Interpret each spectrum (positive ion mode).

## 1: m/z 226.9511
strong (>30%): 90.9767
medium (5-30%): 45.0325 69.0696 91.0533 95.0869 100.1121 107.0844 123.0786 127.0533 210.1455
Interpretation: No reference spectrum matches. Formula: undetermined. tR 17.5 min.

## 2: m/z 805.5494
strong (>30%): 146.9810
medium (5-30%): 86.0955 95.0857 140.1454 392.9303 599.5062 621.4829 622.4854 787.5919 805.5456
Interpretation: A weak lead: PC O-36:5;O, C44H80NO8P, [M+Na]+. What was isolated is the M+1 isotope of that ion. tR 15.9 min.

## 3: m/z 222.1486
strong (>30%): 91.0549 [C7H7+ loss of C6H13NO2]
medium (5-30%): 45.0343 [C2H5O+ loss of C11H15NO] 59.0496 [C3H7O+ loss of C10H13NO] 71.0361 85.0761 91.0691 92.0556 122.0268 129.1027 130.0866 [C6H12NO2+ loss of C7H8]
Interpretation: Ion formula probably C13H20NO2+. tR 15.5 min.

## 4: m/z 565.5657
strong (>30%): 282.2804 [C18H36NO+] 310.3117 [C20H40NO+] 565.5659 [C36H73N2O2+ (precursor)]
medium (5-30%): 152.0701 226.9512 281.3091 283.2791 299.3045 [C18H39N2O+] 301.3088 [C19H41O2+] 362.9241
Interpretation: Ion formula probably C36H73N2O2+. tR 17.9 min.
Ranked candidates for C36H72N2O2 [M+H]+: N-[2-(hexadecanoylamino)ethyl]octadecanamide, CCCCCCCCCCCCCCCCCC(=O)NCCNC(=O)CCCCCCCCCCCCCCC, p=0.21 | N-[4-(hexadecanoylamino)butyl]hexadecanamide, CCCCCCCCCCCCCCCC(=O)NCCCCNC(=O)CCCCCCCCCCCCCCC, p=0.07 | something else, p=0.72

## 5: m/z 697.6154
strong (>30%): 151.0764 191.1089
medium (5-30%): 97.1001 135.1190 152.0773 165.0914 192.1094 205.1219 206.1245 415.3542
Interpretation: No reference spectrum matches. Formula: undetermined. By mass alone: 97.1001 C7H13+. tR 19.1 min.

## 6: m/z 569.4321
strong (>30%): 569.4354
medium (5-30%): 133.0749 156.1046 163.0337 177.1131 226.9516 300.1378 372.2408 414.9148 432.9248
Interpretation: Ion formula C35H62KO3+; adduct and structure open. This ion alone may not settle the call. tR 18.6 min.

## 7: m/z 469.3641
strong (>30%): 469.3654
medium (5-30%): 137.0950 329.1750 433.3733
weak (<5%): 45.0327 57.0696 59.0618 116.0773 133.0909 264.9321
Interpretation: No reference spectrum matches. Formula: undetermined. By mass alone: 57.0696 C4H9+, 45.0327 C2H5O+. tR 15.5 min.

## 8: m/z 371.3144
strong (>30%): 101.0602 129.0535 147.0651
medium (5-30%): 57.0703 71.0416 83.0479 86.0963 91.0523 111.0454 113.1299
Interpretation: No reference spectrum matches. Formula: undetermined. By mass alone: 101.0602 C5H9O2+, 86.0963 C5H12N+, 57.0703 C4H9+. tR 18.5 min.

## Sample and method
Organism or sample type: Nepenthes x ventrata
Mass spectrometer: Bruker Daltonics maXis series
Extract: non-polar (MTBE)
Material: leaf blade
Time: 72 h
Method: diluted 1:10 injection, positive mode
Treatment: untreated (no prey)
Dataset: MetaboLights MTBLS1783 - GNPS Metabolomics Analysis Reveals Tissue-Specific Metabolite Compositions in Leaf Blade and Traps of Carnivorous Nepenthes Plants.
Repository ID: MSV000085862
